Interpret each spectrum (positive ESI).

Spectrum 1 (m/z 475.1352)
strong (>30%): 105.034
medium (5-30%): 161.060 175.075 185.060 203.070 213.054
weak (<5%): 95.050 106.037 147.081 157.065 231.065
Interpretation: Unassigned. Elutes at 3.9 min.

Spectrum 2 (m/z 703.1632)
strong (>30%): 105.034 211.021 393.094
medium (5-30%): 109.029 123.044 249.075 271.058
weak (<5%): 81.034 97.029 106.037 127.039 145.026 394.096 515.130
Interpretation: Small ions: 123.044 C7H7O2+, 109.029 C6H5O2+. Elutes at 3.9 min.

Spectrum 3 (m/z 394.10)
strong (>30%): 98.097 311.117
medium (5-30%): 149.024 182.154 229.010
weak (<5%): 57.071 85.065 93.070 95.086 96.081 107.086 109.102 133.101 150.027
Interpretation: Small ions: 98.097 C6H12N+. Elutes at 3.8 min.

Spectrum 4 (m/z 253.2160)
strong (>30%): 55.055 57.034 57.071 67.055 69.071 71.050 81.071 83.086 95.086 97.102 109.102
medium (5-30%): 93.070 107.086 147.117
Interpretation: Small ions: 109.102 C8H13+, 107.086 C8H11+, 97.102 C7H13+, 95.086 C7H11+, 93.070 C7H9+, 83.086 C6H11+, 81.071 C6H9+, 71.050 C4H7O+, 67.055 C5H7+. Elutes at 5.7 min.

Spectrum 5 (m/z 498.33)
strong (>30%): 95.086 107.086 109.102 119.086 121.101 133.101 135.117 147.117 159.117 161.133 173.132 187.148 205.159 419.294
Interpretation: Tentative composition C31H45O5+. The selected precursor is its M+1 isotope peak. Elutes at 5.6 min.

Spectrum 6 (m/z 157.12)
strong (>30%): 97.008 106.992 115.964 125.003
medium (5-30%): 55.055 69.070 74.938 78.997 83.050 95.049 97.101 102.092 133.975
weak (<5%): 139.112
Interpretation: Small ions: 102.092 C5H12NO+, 83.050 C5H7O+. Elutes at 4.0 min.

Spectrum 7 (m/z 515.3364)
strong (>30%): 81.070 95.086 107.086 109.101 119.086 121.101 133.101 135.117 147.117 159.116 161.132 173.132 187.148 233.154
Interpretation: Small ions: 173.132 C13H17+, 161.132 C12H17+, 147.117 C11H15+, 135.117 C10H15+, 133.101 C10H13+, 119.086 C9H11+, 109.101 C8H13+, 107.086 C8H11+, 95.086 C7H11+, 81.070 C6H9+. Elutes at 5.6 min.

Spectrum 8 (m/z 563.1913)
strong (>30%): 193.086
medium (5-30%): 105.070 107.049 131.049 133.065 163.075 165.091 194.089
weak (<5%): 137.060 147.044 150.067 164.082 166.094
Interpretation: Small ions: 107.049 C7H7O+, 105.070 C8H9+. Elutes at 4.4 min.

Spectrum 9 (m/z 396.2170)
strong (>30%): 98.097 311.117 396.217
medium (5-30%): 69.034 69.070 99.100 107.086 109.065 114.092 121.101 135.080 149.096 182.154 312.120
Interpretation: Small ions: 149.096 C10H13O+, 135.080 C9H11O+, 114.092 C6H12NO+, 109.065 C7H9O+, 107.086 C8H11+, 98.097 C6H12N+, 69.070 C5H9+, 69.034 C4H5O+. Elutes at 4.2 min.

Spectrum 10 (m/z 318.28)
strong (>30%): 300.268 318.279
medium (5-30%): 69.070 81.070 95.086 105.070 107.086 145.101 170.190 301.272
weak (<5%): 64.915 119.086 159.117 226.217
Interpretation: Small ions: 170.190 C11H24N+, 145.101 C11H13+, 107.086 C8H11+, 105.070 C8H9+, 95.086 C7H11+, 81.070 C6H9+, 69.070 C5H9+. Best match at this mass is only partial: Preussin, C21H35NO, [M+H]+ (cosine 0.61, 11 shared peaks). Elutes at 4.4 min.

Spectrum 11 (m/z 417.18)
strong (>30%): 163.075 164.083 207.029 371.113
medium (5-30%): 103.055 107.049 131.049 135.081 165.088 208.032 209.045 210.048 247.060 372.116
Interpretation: Small ions: 135.081 C9H11O+, 107.049 C7H7O+, 103.055 C8H7+. Elutes at 3.8 min.

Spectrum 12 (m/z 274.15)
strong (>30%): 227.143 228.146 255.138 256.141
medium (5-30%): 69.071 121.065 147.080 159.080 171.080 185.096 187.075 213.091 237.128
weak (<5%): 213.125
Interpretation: Small ions: 69.071 C5H9+. Elutes at 4.2 min.

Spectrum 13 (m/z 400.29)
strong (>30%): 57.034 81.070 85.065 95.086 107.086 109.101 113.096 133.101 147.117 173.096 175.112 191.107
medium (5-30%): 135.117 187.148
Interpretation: Small ions: 147.117 C11H15+, 135.117 C10H15+, 133.101 C10H13+, 113.096 C7H13O+, 109.101 C8H13+, 107.086 C8H11+, 95.086 C7H11+, 85.065 C5H9O+, 81.070 C6H9+. Elutes at 5.4 min.

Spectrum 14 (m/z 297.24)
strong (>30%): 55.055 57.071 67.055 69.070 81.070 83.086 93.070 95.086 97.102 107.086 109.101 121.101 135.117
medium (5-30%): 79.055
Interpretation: Small ions: 97.102 C7H13+, 95.086 C7H11+, 93.070 C7H9+, 83.086 C6H11+, 81.070 C6H9+, 79.055 C6H7+, 69.070 C5H9+. Elutes at 5.3 min.

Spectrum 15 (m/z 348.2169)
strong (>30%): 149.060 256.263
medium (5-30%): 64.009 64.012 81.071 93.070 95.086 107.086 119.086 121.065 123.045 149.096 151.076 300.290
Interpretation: Small ions: 149.096 C10H13O+, 123.045 C7H7O2+, 121.065 C8H9O+, 119.086 C9H11+, 95.086 C7H11+, 93.070 C7H9+. Elutes at 4.7 min.

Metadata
Sample origin: Euphorbiaceae
MS platform: Q-Exactive Plus
Preparation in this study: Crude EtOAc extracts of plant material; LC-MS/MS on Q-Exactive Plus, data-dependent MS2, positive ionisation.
Extract: ethyl acetate
Setting: New Caledonia
Method: Q-Exactive Plus, ddMS2, positive mode
Material: plant crude extract
Dataset: New Caledonian Euphorbiaceae part2
Repository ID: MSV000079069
